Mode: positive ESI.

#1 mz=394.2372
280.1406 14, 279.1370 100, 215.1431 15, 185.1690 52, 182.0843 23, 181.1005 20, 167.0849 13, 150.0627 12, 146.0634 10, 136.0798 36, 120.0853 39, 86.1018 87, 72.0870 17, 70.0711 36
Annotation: Best ion formula, uncertain: C20H32N3O5+. A better scan would help confirm this. Much of the strong signal is not assigned to this ion. RT = 3.1 min

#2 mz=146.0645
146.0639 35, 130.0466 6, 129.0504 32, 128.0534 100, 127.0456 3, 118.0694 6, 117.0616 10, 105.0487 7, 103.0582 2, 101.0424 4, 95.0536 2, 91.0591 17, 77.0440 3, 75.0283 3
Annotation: Ion C6H12NOS+, likely [M+H]+ of C6H11NOS; structure open. A better scan would help confirm this. (p = 0.73). RT = 3.1 min.
Assigned peaks: 91.0591 C4H11S+ | 118.0694 C5H12NS+ | 128.0534 C6H10NS+ | 146.0639 precursor

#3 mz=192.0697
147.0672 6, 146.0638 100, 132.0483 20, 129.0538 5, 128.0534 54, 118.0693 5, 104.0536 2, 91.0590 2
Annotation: [M+H]+ of C7H13NO3S; best candidate, uncertain: N-acetyl-dl-methionine, CSCCC(NC(C)=O)C(=O)O. Likely class: Carboxylic acids and derivatives. (p = 0.52). RT = 3.2 min.
Assigned peaks: 118.0693 C5H12NS+ | 128.0534 C6H10NS+ | 132.0483 C5H10NOS+ | 146.0638 C6H12NOS+
Structure candidates for C7H13NO3S [M+H]+, most likely first: 52% N-acetyl-dl-methionine, CSCCC(NC(C)=O)C(=O)O | 5% CC(=O)CNC(CCS)C(=O)O | 43% not listed

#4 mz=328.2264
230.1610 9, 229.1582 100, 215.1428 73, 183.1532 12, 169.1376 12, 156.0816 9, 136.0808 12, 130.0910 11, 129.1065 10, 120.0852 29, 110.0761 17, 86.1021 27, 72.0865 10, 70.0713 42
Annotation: Tentatively Ile-Pro-Val, CCC(C)C(N)C(=O)N1CCCC1C(=O)NC(C(=O)O)C(C)C or a related isomer (C16H29N3O4, [M+H]+). A better scan would help confirm this. (p = 0.52). RT = 3.1 min.
Assigned peaks: 156.0816 C11H10N+
Structure candidates for C16H29N3O4 [M+H]+, most likely first: 25% Leu-Pro-Val, CC(C)CC(N)C(=O)N1CCCC1C(=O)NC(C(=O)O)C(C)C | 20% Ile-Pro-Val, CCC(C)C(N)C(=O)N1CCCC1C(=O)NC(C(=O)O)C(C)C | 55% not listed

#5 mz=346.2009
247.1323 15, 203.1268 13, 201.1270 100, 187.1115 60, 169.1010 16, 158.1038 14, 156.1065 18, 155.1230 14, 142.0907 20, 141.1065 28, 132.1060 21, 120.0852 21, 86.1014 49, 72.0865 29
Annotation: Best ion formula, uncertain: C15H28N3O6+. RT = 3.1 min

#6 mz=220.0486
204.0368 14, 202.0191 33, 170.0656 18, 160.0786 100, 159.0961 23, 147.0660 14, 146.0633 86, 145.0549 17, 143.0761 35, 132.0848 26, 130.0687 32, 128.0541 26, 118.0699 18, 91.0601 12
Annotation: Ranked ion formulas (unconfirmed): C8H14NO2S2+ (66% of fragment height). RT = 3.2 min

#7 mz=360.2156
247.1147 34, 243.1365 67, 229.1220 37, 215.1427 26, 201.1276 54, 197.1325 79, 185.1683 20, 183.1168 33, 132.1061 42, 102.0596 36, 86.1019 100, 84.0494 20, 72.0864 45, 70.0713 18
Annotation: Ion formula C16H30N3O6+; adduct and structure open. A better scan would help confirm this. Much of the strong signal is not assigned to this ion. RT = 3.1 min

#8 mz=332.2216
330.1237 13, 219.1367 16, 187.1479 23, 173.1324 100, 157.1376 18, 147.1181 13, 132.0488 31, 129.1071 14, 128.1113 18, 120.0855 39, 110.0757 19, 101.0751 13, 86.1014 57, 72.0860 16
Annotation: Best ion formula, uncertain: C15H30N3O5+. A better scan would help confirm this. Much of the strong signal is not assigned to this ion. RT = 3.1 min

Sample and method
Organism: Mus musculus
Acquired on: impact
Run details: latitude and longitude as deposited: 32.84 N, 117.26 W; extract: 50% methanol; time: day 64 post-infection; infection phase: post; health: healthy; material: feces; treatment: uninfected control; method: LC-MS C18 positive ESI, maXis Impact
